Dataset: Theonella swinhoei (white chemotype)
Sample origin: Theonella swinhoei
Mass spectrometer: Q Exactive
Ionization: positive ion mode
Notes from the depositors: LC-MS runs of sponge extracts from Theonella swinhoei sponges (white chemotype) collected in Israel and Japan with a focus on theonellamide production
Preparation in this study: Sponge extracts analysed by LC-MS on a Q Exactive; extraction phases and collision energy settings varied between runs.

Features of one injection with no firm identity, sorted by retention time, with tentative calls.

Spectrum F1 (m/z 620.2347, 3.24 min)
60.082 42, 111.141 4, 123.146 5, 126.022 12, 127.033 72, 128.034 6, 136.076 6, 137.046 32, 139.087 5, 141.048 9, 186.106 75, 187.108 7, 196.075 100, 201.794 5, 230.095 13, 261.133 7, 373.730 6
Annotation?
Low-mass fragments fit 136.076 C8H10NO+, 60.082 C3H10N+. Formula: undetermined. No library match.

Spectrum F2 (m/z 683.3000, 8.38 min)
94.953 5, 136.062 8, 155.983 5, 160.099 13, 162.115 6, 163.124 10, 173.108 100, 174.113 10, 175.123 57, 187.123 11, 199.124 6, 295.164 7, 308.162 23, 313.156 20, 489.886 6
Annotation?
Low-mass fragments fit 173.108 C11H13N2+, 163.124 C10H15N2+, 136.062 C5H6N5+. Formula: undetermined. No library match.

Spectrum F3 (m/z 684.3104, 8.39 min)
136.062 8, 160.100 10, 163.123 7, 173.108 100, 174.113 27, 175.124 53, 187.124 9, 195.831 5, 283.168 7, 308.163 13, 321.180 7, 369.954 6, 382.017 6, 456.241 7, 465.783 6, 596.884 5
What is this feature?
Low-mass fragments fit 173.108 C11H13N2+, 163.123 C10H15N2+, 136.062 C5H6N5+. Formula: undetermined. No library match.

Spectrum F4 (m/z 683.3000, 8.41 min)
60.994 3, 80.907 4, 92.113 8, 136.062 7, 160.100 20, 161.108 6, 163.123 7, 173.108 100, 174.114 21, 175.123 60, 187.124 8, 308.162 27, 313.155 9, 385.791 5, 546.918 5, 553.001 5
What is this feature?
Low-mass fragments fit 173.108 C11H13N2+, 163.123 C10H15N2+, 161.108 C10H13N2+, 136.062 C5H6N5+. Formula: undetermined. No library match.

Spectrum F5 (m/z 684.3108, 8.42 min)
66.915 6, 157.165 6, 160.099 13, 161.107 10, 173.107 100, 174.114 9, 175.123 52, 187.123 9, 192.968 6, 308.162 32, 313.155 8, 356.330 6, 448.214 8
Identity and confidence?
Low-mass fragments fit 173.107 C11H13N2+, 161.107 C10H13N2+. Formula: undetermined. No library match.

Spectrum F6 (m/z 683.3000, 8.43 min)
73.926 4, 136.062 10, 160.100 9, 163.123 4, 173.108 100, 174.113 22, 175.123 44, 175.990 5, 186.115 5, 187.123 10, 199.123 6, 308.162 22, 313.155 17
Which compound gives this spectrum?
Low-mass fragments fit 173.108 C11H13N2+, 136.062 C5H6N5+. Formula: undetermined. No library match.

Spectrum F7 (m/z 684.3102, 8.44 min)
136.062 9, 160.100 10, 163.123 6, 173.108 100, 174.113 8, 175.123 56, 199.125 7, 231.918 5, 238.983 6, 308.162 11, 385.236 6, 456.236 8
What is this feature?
Low-mass fragments fit 173.108 C11H13N2+, 163.123 C10H15N2+, 136.062 C5H6N5+. Formula: undetermined. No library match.

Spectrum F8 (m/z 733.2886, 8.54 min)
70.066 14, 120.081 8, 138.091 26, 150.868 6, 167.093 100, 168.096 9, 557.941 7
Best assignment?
Low-mass fragments fit 120.081 C8H10N+, 70.066 C4H8N+. Formula: undetermined. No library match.

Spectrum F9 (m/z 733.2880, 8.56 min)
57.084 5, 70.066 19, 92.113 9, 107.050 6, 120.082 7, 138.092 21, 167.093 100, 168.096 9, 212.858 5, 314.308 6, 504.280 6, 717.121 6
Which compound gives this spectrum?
Low-mass fragments fit 138.092 C8H12NO+, 120.082 C8H10N+, 107.050 C7H7O+, 70.066 C4H8N+. Ranked ion formulas (unconfirmed): C28H49N2O20+, score 0.18. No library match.

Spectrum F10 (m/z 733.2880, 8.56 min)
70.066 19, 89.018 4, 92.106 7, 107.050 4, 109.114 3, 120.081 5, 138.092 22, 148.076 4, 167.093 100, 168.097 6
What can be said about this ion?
Low-mass fragments fit 120.081 C8H10N+, 70.066 C4H8N+. Formula: undetermined. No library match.

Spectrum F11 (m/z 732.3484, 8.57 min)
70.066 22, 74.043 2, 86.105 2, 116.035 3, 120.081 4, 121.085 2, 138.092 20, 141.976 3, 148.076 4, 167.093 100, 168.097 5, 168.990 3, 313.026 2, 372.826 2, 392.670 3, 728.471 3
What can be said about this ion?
Low-mass fragments fit 138.092 C8H12NO+, 70.066 C4H8N+. Formula: undetermined. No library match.

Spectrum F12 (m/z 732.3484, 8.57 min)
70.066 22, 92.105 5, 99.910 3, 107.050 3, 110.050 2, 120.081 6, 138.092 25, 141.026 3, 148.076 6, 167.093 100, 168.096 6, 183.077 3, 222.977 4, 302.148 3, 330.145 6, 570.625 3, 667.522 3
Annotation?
Low-mass fragments fit 138.092 C8H12NO+, 120.081 C8H10N+, 70.066 C4H8N+. Formula: undetermined. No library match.

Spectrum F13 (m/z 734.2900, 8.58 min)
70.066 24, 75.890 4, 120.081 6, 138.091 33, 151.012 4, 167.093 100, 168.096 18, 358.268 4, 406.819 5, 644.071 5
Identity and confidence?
Low-mass fragments fit 120.081 C8H10N+, 70.066 C4H8N+. Formula: undetermined. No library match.

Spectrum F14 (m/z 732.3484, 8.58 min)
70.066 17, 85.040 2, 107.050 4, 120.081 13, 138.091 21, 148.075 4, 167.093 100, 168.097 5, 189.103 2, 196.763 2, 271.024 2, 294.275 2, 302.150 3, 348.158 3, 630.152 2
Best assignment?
Low-mass fragments fit 120.081 C8H10N+, 70.066 C4H8N+. Formula: undetermined. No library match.

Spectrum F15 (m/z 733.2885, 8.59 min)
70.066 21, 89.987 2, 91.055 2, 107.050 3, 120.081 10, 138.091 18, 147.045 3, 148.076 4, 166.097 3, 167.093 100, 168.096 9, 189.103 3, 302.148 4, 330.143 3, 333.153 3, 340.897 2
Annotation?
Low-mass fragments fit 120.081 C8H10N+, 70.066 C4H8N+. Formula: undetermined. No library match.
